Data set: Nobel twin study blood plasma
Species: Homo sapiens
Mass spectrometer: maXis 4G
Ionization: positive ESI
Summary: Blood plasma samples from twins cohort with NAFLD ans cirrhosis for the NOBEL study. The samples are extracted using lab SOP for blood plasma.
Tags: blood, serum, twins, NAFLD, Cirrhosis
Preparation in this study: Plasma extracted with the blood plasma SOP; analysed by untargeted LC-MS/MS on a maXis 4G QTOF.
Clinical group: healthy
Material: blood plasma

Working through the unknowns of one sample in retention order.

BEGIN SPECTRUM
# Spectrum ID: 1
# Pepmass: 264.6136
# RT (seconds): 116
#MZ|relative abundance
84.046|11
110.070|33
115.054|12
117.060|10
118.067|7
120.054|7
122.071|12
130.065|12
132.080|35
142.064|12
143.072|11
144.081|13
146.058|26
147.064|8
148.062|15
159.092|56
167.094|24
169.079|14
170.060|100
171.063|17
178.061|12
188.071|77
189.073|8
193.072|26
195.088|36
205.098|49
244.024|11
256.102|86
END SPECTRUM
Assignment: Unknown.

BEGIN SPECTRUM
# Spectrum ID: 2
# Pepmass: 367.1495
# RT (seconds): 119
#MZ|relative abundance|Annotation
130.065|9|C9H8N+
131.037|5|
131.066|7|
132.080|9|C9H10N+
143.065|6|
144.080|31|C10H10N+
146.060|28|C9H8NO+
156.082|29|
170.059|19|C11H8NO+
183.093|9|
184.083|5|
188.072|75|
205.104|11|
218.070|10|
220.068|6|
229.100|43|
230.098|11|
258.115|9|
276.090|6|
276.122|22|C15H18NO4+ loss of C2H5NO3
296.091|5|C17H14NO4+ loss of H9NO3
303.131|10|
331.134|16|
332.113|19|C17H18NO6+ loss of H2O + NH3
349.139|100|C17H21N2O6+ loss of H2O
350.143|13|
351.155|7|
367.153|13|precursor
END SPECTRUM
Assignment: [M+H]+ of C17H22N2O7; probably 1-beta-D-Glucopyranosyl-L-tryptophan, NC(Cc1cn(C2OC(CO)C(O)C(O)C2O)c2ccccc12)C(=O)O or a near isomer.
Structure candidates for C17H22N2O7 [M+H]+, most likely first: 19% 1-beta-D-Glucopyranosyl-L-tryptophan, NC(Cc1cn(C2OC(CO)C(O)C(O)C2O)c2ccccc12)C(=O)O; 11% Tryptophan 2-C-mannoside, NC(Cc1c(C2OC(CO)C(O)C(O)C2O)[nH]c2ccccc12)C(=O)O; 70% something else

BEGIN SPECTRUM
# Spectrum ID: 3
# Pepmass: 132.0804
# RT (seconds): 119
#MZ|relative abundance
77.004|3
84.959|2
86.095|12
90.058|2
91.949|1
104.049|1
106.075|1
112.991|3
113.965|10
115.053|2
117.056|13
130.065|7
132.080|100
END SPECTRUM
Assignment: Ion formula C9H10N+; adduct and structure open.

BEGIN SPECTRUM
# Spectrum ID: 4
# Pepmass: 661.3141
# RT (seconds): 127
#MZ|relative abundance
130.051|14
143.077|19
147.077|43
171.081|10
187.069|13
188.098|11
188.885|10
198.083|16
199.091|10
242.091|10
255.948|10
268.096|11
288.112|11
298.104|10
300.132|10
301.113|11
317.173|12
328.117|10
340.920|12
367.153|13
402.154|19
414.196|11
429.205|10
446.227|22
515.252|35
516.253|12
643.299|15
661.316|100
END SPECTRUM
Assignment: Unassigned.

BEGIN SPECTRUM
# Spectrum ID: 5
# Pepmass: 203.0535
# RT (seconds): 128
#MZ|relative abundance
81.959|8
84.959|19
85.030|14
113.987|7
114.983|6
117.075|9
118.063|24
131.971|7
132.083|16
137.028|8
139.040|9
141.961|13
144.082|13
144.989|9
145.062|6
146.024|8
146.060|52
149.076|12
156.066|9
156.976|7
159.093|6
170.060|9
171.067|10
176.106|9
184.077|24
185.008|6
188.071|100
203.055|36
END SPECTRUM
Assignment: Ion formula probably C7H8N4NaO2+. Another ion of the same compound would help confirm this. Some main peaks are unassigned, so the spectrum may be mixed.

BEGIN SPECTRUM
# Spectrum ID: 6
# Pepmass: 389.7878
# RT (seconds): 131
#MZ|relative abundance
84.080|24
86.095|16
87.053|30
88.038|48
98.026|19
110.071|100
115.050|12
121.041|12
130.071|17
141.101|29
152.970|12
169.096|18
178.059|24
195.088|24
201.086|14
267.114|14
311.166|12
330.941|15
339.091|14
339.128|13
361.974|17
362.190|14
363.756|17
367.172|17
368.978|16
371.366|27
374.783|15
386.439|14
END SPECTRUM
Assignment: By mass alone: 115.050 C4H7N2O2+, 110.071 C5H8N3+. Possible markers: 110.071 (histidine immonium).

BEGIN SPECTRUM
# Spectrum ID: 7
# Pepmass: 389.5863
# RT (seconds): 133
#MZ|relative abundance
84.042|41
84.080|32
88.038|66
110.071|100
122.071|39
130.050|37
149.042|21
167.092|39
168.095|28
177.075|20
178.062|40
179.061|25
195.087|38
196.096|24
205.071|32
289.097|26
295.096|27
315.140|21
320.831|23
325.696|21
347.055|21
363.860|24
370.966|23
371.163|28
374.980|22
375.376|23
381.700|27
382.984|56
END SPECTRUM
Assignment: By mass alone: 167.092 C6H15O5+, 122.071 C6H8N3+, 110.071 C5H8N3+. Possible markers: 110.071 (histidine immonium).

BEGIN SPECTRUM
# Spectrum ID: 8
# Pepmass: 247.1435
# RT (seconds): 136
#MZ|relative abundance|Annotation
84.976|6|
85.028|68|C4H5O2+
86.034|6|
87.083|7|
91.050|8|C2H7N2O2+
92.058|7|
92.943|8|
115.058|8|
118.064|21|
119.016|11|
120.087|6|
142.062|9|
144.076|7|
146.060|42|C9H8NO+
147.062|11|
154.128|7|
170.986|6|
174.023|7|
182.070|9|
188.070|100|C11H10NO2+ loss of C3H9N
189.077|33|
192.974|7|
194.993|8|
195.113|11|C10H15N2O2+ loss of C4H4
212.100|7|
223.086|7|
230.032|7|
247.143|55|precursor
END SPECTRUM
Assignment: Ion formula probably C14H19N2O2+.
